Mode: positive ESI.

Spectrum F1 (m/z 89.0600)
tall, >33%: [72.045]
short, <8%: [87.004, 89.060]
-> The ion is C4H9O2+. May be an in-source fragment. Some main peaks are unassigned, so the spectrum may be mixed. Collision energy 20.

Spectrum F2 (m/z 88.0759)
tall, >33%: [88.076 [C4H10NO+ precursor]]
medium, 8-33%: [70.065 [C4H8N+ (H2O lost)], 72.998]
short, <8%: [50.984, 56.049 [C3H6N+ (CH4O lost)], 59.990, 60.081 [C3H10N+ (CO lost)], 63.046, 68.050]
-> C4H10NO+; most likely C4H9NO as [M+H]+. No structure assigned. A better scan would help confirm this. Estimated probability 0.89. Collision energy 30.
Candidates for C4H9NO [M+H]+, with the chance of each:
- 3-iminobutan-2-ol, CC(=N)C(C)O (12%)
- 4-iminobutan-2-ol, CC(O)CC=N (7%)
- 4-iminobutan-1-ol, N=CCCCO (5%)
- other (76%)

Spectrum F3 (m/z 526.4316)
tall, >33%: [327.201 [C14H31O8+], 526.431 [C27H60NO8+ precursor]]
medium, 8-33%: [509.406 [C27H57O8+ (NH3 lost)]]
short, <8%: [144.009, 238.914, 317.994, 405.277, 458.884, 510.079, 510.121]
-> C27H60NO8+; most likely C27H56O8 as [M+NH4]+. No structure assigned. Class: Organooxygen compounds. A better scan would help confirm this. Estimated probability 0.86. Collision energy 10.

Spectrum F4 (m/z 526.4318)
tall, >33%: [89.060]
medium, 8-33%: [133.086, 184.889]
short, <8%: [57.070 [C4H9+], 80.948, 185.889, 252.146, 259.271, 402.330, 513.699]
-> [M+NH4]+ of C27H56O8; a weak lead is CCCCCCCCCCCCCOCCOCCOCCOCCOCCOCCOCCO or something close to it. Class: Organooxygen compounds. A better scan would help confirm this. Estimated probability 0.65. Collision energy 60.
Candidates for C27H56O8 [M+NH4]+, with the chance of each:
- CCCCCCCCCCCCCOCCOCCOCCOCCOCCOCCOCCO (65%)
- CC(C)CCCCCCCCCCOCCOCCOCCOCCOCCOCCOCCO (3%)
- other (32%)

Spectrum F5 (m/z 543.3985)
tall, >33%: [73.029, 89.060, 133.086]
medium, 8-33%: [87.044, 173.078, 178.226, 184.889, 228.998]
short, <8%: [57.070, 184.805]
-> Fragments with one fitting formula: 133.086 C6H13O3+, 89.060 C4H9O2+, 87.044 C4H7O2+, 73.029 C3H5O2+, 57.070 C4H9+. Commonly read as 133.086 (polyethylene glycol unit), 89.060 (polyethylene glycol unit), though other structures fit. Collision energy 50.

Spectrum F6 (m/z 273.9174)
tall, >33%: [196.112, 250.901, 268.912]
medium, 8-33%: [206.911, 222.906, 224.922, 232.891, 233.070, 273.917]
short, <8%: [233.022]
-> Reads as inorganic or metal-containing ion. Estimated probability 0.80. Collision energy 15.

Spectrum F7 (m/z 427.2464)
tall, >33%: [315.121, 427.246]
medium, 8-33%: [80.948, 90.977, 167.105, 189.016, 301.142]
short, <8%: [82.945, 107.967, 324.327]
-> Tentative composition C24H36NaO5+. A better scan would help confirm this. Collision energy 30.

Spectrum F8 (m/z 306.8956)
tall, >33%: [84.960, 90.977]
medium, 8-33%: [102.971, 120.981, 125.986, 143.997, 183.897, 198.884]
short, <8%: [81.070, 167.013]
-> Reads as inorganic or metal-containing ion. Estimated probability 0.80. Collision energy 40.

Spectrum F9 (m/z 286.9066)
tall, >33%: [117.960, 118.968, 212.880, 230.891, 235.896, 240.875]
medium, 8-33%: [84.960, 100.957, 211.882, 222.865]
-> Reads as inorganic or metal-containing ion. Estimated probability 0.80. Collision energy 40.

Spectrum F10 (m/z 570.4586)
tall, >33%: [371.228 [C16H35O9+], 570.457 [C29H64NO9+ precursor]]
medium, 8-33%: [553.430]
short, <8%: [84.049, 111.132, 173.078, 175.939, 235.087, 312.017, 406.118]
-> C29H64NO9+; most likely C29H60O9 as [M+NH4]+. No structure assigned. A better scan would help confirm this. Estimated probability 0.89. Collision energy 10.
Candidates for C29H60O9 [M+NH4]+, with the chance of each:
- CCCCCCCCCCCC(C)OCCOCCOCCOCCOCCOCCOCCOCCO (19%)
- CCCCCCCCCCCCCOCCOCCOCCOCCOCCOCCOCCOCCO (5%)
- other (76%)

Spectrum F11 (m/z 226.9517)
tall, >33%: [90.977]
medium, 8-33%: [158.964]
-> Probably not a sample metabolite as such: salt cluster ion, C3H3O6Na4+. A better scan would help confirm this. Estimated probability 0.95. Collision energy 15.

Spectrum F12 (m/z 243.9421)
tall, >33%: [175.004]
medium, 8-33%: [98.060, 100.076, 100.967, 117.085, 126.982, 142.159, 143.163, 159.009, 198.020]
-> Probably not a sample metabolite as such: salt cluster ion, C2H2NO7Na4+. A better scan would help confirm this. Estimated probability 0.91. Collision energy 50.

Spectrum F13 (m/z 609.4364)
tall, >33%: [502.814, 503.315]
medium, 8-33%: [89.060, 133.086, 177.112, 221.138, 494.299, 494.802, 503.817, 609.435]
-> Fragments with one fitting formula: 133.086 C6H13O3+, 89.060 C4H9O2+. Commonly read as 133.086 (polyethylene glycol unit), 89.060 (polyethylene glycol unit), though other structures fit. Collision energy 15.

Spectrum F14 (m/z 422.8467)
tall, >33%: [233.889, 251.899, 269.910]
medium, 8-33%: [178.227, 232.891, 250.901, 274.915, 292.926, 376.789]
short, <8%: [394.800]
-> Reads as inorganic or metal-containing ion. Estimated probability 0.80. Collision energy 20.

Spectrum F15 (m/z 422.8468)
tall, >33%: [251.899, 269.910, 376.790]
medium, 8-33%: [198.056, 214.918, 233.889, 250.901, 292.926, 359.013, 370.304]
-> Reads as inorganic or metal-containing ion. Estimated probability 0.65. Collision energy 25.

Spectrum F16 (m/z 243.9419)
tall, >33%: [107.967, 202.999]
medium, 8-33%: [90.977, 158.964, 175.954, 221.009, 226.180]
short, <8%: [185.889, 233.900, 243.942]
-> Probably not a sample metabolite as such: salt cluster ion, C2H2NO7Na4+. Estimated probability 0.93. Collision energy 10.

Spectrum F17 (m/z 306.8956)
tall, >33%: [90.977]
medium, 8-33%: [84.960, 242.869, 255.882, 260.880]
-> Reads as inorganic or metal-containing ion. Estimated probability 0.80. Collision energy 25.

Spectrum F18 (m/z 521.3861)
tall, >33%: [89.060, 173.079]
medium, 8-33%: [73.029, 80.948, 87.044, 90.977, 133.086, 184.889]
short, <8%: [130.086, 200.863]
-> Fragments with one fitting formula: 133.086 C6H13O3+, 130.086 C6H12NO2+, 89.060 C4H9O2+, 87.044 C4H7O2+, 73.029 C3H5O2+. Commonly read as 133.086 (polyethylene glycol unit), 89.060 (polyethylene glycol unit), though other structures fit. Collision energy 50.

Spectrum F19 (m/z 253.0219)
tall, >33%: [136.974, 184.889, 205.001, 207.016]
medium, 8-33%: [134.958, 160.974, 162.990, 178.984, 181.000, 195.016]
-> Reads as inorganic or metal-containing ion. A better scan would help confirm this. Estimated probability 0.78. Collision energy 30.

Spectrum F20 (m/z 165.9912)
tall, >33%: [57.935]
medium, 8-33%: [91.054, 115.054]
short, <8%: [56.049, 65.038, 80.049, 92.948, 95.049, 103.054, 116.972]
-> Reads as inorganic or metal-containing ion. A better scan would help confirm this. Estimated probability 0.78. Collision energy 80.

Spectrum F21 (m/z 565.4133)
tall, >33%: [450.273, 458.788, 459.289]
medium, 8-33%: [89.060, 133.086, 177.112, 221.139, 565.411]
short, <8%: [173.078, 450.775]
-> Fragments with one fitting formula: 133.086 C6H13O3+, 89.060 C4H9O2+. Collision energy 15.

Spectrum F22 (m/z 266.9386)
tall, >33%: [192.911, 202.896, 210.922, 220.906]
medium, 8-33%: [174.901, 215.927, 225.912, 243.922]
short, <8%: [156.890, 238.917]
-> Reads as inorganic or metal-containing ion. Estimated probability 0.80. Collision energy 40.

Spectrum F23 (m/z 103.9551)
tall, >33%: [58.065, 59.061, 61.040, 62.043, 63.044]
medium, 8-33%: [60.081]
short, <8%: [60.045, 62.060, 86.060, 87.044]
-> Unassigned. Collision energy 40.

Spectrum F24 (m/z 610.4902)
tall, >33%: [311.295 [C20H39O2+]]
medium, 8-33%: [283.264 [C18H35O2+]]
short, <8%: [73.047, 80.948, 89.060, 91.058, 133.086, 151.012, 285.010, 299.062]
-> C32H68NO9+; most likely C32H64O9 as [M+NH4]+. No structure assigned. Class: Fatty Acyls. A better scan would help confirm this. Estimated probability 0.92. Collision energy 40.
Candidates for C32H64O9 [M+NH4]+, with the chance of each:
- CCCCCCCCCCCCCCCCCC(=O)OCCOCCOCCOCCOCCOCCOCCO (40%)
- other (60%)

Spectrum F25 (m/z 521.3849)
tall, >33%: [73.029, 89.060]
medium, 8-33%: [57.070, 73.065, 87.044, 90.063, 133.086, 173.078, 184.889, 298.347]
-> Fragments with one fitting formula: 133.086 C6H13O3+, 89.060 C4H9O2+, 87.044 C4H7O2+, 73.065 C4H9O+, 73.029 C3H5O2+, 57.070 C4H9+. Commonly read as 133.086 (polyethylene glycol unit), 89.060 (polyethylene glycol unit), though other structures fit. Collision energy 60.

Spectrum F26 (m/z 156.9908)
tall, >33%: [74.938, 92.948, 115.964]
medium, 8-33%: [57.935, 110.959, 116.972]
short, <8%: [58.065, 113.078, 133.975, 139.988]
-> Reads as inorganic or metal-containing ion. Estimated probability 0.80. Collision energy 40.

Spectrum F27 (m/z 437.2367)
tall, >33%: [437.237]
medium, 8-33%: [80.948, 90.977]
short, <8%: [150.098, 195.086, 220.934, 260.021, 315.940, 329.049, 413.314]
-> The ion is C18H38NaO10+. This ion alone may not settle the call. Collision energy 40.

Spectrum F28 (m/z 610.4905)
tall, >33%: [311.295 [C20H39O2+]]
medium, 8-33%: [283.264 [C18H35O2+]]
short, <8%: [80.948, 89.060, 90.977, 100.858, 133.086, 167.056, 221.084, 355.070]
-> C32H68NO9+; most likely C32H64O9 as [M+NH4]+. No structure assigned. Estimated probability 0.85. Collision energy 30.
Candidates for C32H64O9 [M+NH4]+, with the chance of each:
- CCCCCCCCCCCCCCCCCC(=O)OCCOCCOCCOCCOCCOCCOCCO (46%)
- other (54%)

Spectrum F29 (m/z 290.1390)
tall, >33%: [168.102 [C9H14NO2+], 290.139 [C16H20NO4+ precursor]]
medium, 8-33%: [267.059]
short, <8%: [204.873, 266.874, 272.129 [C16H18NO3+ (H2O lost)]]
-> Tentatively Benzoylecgonine, CN1C2CCC1C(C(=O)O)C(OC(=O)c1ccccc1)C2 (C16H19NO4, [M+H]+). Class: Benzene and substituted derivatives. Estimated probability 0.53. Collision energy 20.
Candidates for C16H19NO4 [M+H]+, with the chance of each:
- Benzoylecgonine, CN1C2CCC1C(C(=O)O)C(OC(=O)c1ccccc1)C2 (53%)
- Norcocaine, COC(=O)C1C2CCC(CC1OC(=O)c1ccccc1)N2 (20%)
- other (27%)

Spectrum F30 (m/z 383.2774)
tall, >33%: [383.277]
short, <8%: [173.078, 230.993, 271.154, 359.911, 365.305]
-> Tentative composition C20H40NaO5+. A better scan would help confirm this. Collision energy 10.

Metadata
Species named by the depositors: Homo sapiens
Dataset: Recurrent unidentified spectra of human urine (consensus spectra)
